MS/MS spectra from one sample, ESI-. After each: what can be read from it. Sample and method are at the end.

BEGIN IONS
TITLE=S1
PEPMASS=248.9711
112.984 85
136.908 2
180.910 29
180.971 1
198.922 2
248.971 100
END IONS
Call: Reads as inorganic or metal-containing ion. A better scan would help confirm this. (p = 0.78) The spectrum may be mixed. RT 6.0 min. Energy setting: 25.

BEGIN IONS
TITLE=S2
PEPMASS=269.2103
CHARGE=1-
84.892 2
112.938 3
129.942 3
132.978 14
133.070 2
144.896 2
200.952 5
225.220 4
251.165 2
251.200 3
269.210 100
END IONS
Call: The ion is C16H29O3-. A better scan would help confirm this. RT 6.0 min. Energy setting: 25.

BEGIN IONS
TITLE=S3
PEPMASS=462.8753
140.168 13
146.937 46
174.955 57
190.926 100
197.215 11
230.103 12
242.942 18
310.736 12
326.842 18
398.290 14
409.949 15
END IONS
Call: Reads as inorganic or metal-containing ion. (p = 0.80). RT 6.0 min. Energy setting: 25.

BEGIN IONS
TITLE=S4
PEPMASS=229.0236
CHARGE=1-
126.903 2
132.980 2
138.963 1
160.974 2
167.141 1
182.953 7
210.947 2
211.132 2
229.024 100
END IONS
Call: Reads as inorganic or metal-containing ion. (p = 0.80). RT 6.0 min. Energy setting: 25.

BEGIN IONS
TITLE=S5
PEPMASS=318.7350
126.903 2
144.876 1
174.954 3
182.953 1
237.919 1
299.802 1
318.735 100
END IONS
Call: Reads as inorganic or metal-containing ion. (p = 0.80). RT 6.0 min. Energy setting: 25.

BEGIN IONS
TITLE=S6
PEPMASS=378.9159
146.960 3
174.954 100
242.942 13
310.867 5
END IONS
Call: Reads as inorganic or metal-containing ion. (p = 0.80). RT 6.0 min. Energy setting: 25.

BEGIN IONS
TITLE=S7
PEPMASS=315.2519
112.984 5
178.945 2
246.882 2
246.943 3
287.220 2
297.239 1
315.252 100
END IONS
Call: Best ion formula, uncertain: C18H35O4-. Another ion of the same compound would help confirm this. RT 6.0 min. Energy setting: 25.

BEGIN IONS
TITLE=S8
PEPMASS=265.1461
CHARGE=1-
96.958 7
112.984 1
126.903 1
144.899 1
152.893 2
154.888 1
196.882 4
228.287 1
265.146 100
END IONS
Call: Reads as inorganic or metal-containing ion. (p = 0.80). RT 6.0 min. Energy setting: 25.

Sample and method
Mass spectrometer: Thermo Q Exactive Plus Orbitrap
This injection: run type: pooled QC; method: negative mode, reversed phase C18; chromatography: Reversed phase; ACQUITY UPLC CSH C18 (100 x 2.1mm,1.7um); material: Liver
Data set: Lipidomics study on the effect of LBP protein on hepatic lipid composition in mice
